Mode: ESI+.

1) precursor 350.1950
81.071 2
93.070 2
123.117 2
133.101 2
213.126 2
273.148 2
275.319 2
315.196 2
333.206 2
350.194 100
Ion C17H29NNaO5+, likely [M+Na]+ of C17H29NO5; structure open. Another ion of the same compound would help confirm this. RT 349 s.
Peak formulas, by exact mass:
  81.071 C6H9+
  93.070 C7H9+
  123.117 C9H15+
  133.101 C10H13+
  213.126 C13H18NaO+
  273.148 C15H22NaO3+
  350.194 C17H29NNaO5+ (precursor)

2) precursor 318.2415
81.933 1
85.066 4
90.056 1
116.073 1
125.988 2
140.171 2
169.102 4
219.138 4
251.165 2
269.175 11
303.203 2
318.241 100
The ion is C18H33NNaO2+. Another ion of the same compound would help confirm this. RT 364 s.

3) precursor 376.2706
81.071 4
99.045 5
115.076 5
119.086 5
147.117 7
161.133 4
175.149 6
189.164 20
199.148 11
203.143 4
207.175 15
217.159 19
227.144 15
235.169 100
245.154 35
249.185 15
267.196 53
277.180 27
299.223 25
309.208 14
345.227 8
Small ions: 147.117 C11H15+, 115.076 C6H11O2+. Formula candidates: C19H38NO6+ 0.09. RT 379 s.

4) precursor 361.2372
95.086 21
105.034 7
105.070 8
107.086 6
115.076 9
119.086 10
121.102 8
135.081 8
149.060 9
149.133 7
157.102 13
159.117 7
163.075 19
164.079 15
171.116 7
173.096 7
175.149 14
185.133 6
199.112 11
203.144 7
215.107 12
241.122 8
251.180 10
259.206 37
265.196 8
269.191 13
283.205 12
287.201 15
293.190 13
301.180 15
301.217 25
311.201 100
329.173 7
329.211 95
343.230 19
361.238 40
The ion is C22H33O4+. RT 385 s.
Peak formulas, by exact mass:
  95.086 C7H11+
  105.034 C7H5O+
  105.070 C8H9+
  107.086 C8H11+
  115.076 C6H11O2+
  119.086 C9H11+
  121.102 C9H13+
  135.081 C9H11O+
  149.060 C9H9O2+
  149.133 C11H17+
  157.102 C12H13+
  159.117 C12H15+
  163.075 C10H11O2+
  173.096 C12H13O+
  175.149 C13H19+
  185.133 C14H17+
  199.112 C14H15O+
  203.144 C14H19O+
  215.107 C14H15O2+
  251.180 C19H23+
  259.206 C18H27O+
  265.196 C20H25+
  269.191 C19H25O+
  287.201 C19H27O2+
  293.190 C21H25O+
  301.180 C19H25O3+
  301.217 C20H29O2+
  329.211 C21H29O3+
  343.230 C22H31O3+
  361.238 C22H33O4+ (precursor)

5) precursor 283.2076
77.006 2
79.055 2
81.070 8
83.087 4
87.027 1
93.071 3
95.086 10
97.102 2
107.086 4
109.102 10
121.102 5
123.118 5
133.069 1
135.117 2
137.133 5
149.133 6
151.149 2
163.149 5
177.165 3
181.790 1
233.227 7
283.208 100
Small ions: 163.149 C12H19+, 151.149 C11H19+, 149.133 C11H17+, 137.133 C10H17+, 135.117 C10H15+, 123.118 C9H15+, 121.102 C9H13+, 109.102 C8H13+, 107.086 C8H11+, 97.102 C7H13+, 95.086 C7H11+, 93.071 C7H9+, 83.087 C6H11+, 81.070 C6H9+, 79.055 C6H7+. RT 399 s.

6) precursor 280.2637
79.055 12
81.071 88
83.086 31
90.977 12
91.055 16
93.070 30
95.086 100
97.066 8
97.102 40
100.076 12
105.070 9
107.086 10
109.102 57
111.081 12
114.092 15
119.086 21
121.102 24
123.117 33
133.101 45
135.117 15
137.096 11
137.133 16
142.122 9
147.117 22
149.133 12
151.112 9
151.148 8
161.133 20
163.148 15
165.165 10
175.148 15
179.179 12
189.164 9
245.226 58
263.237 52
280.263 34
Likely the lipid FA 18:2 amide (C18H33NO, [M+H]+). RT 521 s.
Peak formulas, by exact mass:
  79.055 C6H7+
  81.071 C6H9+
  83.086 C6H11+
  91.055 C7H7+
  93.070 C7H9+
  95.086 C7H11+
  97.066 C6H9O+
  97.102 C7H13+
  100.076 C5H10NO+
  105.070 C8H9+
  107.086 C8H11+
  109.102 C8H13+
  111.081 C7H11O+
  114.092 C6H12NO+
  119.086 C9H11+
  121.102 C9H13+
  123.117 C9H15+
  133.101 C10H13+
  135.117 C10H15+
  137.096 C9H13O+
  137.133 C10H17+
  142.122 C8H16NO+
  147.117 C11H15+
  149.133 C11H17+
  151.112 C10H15O+
  151.148 C11H19+
  163.148 C12H19+
  165.165 C12H21+
  263.237 C18H31O+
  280.263 C18H34NO+ (precursor)

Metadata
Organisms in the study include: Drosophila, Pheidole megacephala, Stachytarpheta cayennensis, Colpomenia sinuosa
MS platform: Q Exactive
Latitude and longitude as deposited: 21.62 N, 158.01 W
Extract: methanol (100%)
Material: seawater dissolved organic matter
Method: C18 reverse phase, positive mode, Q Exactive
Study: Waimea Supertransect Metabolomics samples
